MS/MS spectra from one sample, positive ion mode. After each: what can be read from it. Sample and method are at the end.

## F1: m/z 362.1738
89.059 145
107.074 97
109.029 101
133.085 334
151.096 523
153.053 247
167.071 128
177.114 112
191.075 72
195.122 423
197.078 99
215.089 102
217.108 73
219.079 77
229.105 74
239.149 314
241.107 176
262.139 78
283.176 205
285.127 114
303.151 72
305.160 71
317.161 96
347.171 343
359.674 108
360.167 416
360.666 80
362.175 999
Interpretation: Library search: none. No formula scored well. Small ions: 89.059 C4H9O2+. Retention 2.8 min.

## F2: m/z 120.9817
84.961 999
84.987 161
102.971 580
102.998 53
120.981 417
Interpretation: Likely inorganic or metal-containing ion. A better scan would help confirm this. Retention 3.2 min.

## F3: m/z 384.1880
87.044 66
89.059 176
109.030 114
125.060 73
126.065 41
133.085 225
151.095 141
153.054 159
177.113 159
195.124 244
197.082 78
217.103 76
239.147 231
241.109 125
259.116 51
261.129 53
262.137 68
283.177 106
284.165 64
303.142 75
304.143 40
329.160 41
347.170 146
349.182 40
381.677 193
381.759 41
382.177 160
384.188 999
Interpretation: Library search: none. No formula scored well. Small ions: 89.059 C4H9O2+, 87.044 C4H7O2+. Retention 2.9 min.

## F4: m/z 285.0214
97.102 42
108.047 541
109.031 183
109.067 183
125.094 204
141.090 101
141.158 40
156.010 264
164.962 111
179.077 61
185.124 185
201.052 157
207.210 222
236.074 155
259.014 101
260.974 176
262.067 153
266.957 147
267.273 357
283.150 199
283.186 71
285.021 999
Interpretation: Best ion formula, uncertain: C10H10ClN4O2S+. Retention 2.8 min.

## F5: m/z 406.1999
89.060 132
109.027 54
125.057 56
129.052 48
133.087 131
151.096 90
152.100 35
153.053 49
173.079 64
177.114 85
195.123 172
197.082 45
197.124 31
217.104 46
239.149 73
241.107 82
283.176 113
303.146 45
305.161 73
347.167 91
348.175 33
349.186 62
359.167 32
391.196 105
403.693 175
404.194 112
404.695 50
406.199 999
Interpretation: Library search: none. No formula scored well. Small ions: 89.060 C4H9O2+. Retention 3.0 min.

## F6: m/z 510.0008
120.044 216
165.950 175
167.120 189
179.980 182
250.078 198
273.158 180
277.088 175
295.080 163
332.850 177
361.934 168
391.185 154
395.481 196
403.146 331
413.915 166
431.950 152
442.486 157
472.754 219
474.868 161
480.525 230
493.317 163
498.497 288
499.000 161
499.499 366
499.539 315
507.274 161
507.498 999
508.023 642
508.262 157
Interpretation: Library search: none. No formula scored well. Neutral losses: C6H6 to 431.950. Small ions: 167.120 C9H15N2O+. Retention 3.4 min.

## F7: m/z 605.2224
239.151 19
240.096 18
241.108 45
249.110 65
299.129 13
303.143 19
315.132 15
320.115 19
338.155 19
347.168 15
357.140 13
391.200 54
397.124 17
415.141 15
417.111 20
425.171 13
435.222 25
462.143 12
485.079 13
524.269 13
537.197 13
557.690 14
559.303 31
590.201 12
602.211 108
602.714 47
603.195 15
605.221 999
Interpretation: Best ion formula, uncertain: C28H38NaO13+. Retention 2.7 min.
Peak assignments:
239.151 C10H23O6+
241.108 C12H17O5+
299.129 C18H19O4+
315.132 C11H23O10+
357.140 C13H25O11+
397.124 C20H22NaO7+
417.111 C19H22NaO9+
605.221 precursor

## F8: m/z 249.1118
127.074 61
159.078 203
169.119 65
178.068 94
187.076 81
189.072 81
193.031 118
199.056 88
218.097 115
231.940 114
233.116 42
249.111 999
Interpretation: Best ion formula, uncertain: C14H17O4+. A better scan would help confirm this. Retention 2.9 min.

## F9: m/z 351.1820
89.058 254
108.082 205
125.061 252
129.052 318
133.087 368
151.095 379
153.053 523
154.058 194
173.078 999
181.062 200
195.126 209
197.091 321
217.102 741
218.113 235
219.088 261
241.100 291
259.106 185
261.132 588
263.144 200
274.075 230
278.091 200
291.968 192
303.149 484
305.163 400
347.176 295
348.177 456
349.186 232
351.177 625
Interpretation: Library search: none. No formula scored well. Small ions: 108.082 C7H10N+, 89.058 C4H9O2+. Retention 2.8 min.

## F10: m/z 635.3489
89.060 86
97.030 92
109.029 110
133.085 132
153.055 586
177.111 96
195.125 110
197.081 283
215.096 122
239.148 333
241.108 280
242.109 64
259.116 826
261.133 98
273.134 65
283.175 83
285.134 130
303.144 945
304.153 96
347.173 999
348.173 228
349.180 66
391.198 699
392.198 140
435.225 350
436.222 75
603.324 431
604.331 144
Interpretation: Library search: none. No formula scored well. Neutral losses: CH4O to 603.324. Small ions: 89.060 C4H9O2+. Retention 2.7 min.

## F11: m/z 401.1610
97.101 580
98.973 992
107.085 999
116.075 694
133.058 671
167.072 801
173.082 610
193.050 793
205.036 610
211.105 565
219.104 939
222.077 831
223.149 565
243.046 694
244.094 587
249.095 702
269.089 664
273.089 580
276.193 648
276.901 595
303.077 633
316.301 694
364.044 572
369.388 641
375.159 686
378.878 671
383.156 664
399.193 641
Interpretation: Best ion formula, uncertain: C22H25O7+. A better scan would help confirm this. Retention 3.1 min.

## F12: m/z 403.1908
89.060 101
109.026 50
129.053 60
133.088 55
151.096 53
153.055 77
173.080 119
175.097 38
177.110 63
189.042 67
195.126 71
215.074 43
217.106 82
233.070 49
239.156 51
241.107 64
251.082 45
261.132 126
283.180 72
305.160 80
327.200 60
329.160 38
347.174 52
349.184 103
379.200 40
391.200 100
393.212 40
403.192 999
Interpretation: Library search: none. No formula scored well. Small ions: 89.060 C4H9O2+. Retention 3.0 min.

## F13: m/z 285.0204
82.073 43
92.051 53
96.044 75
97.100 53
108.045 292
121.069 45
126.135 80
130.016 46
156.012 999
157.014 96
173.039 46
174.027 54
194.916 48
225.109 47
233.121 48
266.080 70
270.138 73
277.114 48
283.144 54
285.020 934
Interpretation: Tentatively Sulfaclozine, Nc1ccc(S(=O)(=O)Nc2cncc(Cl)n2)cc1 or a related isomer (C10H9ClN4O2S, [M+H]+). Class: Benzene and substituted derivatives. Retention 2.7 min.
Possible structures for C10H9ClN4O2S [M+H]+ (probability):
Sulfachloropyridazine, Nc1ccc(S(=O)(=O)Nc2ccc(Cl)nn2)cc1 0.30
Sulfaclozine, Nc1ccc(S(=O)(=O)Nc2cncc(Cl)n2)cc1 0.30
sulfachlorpyrazine, Nc1ccc(S(=O)(=O)Nc2cnc(Cl)cn2)cc1 0.05
not listed 0.35
Peak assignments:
92.051 C6H6N+
96.044 C5H6NO+
108.045 C6H6NO+
130.016 C4H5ClN3+
156.012 C6H6NO2S+
173.039 C6H9N2O2S+
285.020 precursor

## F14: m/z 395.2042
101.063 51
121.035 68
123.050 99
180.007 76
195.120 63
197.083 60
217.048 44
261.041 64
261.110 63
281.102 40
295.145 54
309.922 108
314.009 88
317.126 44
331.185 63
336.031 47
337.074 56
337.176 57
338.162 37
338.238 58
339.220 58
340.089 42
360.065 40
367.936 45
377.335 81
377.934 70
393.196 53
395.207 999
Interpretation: Best ion formula, uncertain: C19H32NaO7+. This ion alone may not settle the call. Retention 3.1 min.

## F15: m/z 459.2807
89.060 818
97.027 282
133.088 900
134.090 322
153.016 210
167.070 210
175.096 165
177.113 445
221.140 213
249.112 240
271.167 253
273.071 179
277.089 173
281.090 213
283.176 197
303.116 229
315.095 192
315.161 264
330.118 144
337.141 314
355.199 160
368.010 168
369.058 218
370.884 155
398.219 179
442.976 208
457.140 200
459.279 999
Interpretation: Composition C20H43O11+; not identified further. Retention 2.7 min.

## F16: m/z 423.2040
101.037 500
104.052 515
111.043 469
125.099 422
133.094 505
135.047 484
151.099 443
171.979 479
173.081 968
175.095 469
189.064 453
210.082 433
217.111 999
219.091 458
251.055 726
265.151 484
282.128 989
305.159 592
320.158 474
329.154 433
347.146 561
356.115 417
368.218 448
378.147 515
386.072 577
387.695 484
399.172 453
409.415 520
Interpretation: Best ion formula, uncertain: C22H31O8+. A better scan would help confirm this. Much of the strong signal is not assigned to this ion. Retention 3.1 min.

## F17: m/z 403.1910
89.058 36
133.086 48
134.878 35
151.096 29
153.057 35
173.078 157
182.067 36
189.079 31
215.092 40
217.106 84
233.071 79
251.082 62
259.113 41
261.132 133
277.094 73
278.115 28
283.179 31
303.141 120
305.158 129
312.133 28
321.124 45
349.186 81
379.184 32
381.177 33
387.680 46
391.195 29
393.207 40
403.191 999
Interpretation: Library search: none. No formula scored well. Small ions: 89.058 C4H9O2+. Retention 2.9 min.

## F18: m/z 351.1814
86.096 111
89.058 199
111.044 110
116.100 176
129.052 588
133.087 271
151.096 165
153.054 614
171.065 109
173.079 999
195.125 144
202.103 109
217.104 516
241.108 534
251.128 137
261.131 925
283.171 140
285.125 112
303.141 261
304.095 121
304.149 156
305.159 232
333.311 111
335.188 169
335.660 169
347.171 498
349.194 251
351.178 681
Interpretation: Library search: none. No formula scored well. Small ions: 89.058 C4H9O2+, 86.096 C5H12N+. Retention 2.8 min.

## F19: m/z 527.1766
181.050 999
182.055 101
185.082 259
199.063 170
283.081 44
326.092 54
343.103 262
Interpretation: Tentatively COc1cc(C(=O)OCC2OC(Oc3cc(OC)c(OC)c(OC)c3)C(O)C(O)C2O)cc(OC)c1O or a related isomer (C24H30O13, [M+H]+). Class: Tannins. Retention 3.3 min.
Possible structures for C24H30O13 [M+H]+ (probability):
COc1cc(C(=O)OCC2OC(Oc3cc(OC)c(OC)c(OC)c3)C(O)C(O)C2O)cc(OC)c1O 0.12
COc1cc(OC)c(OC2OC(COC(=O)c3cc(OC)c(O)c(OC)c3)C(O)C(O)C2O)c(OC)c1 (in silico) 0.04
not listed 0.84
Peak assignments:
181.050 C9H9O4+
185.082 C9H13O4+
283.081 C13H15O7+
343.103 C15H19O9+

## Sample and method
Species: Homo sapiens
Mass spectrometer: maXis
Sample metadata: material: facial skin swab; clinical group: healthy; method: C18 reverse phase, ESI positive, maXis; extract: ethanol-water 1:1
Dataset: Shiseido skin samples
Keywords: skin, beauty products
Repository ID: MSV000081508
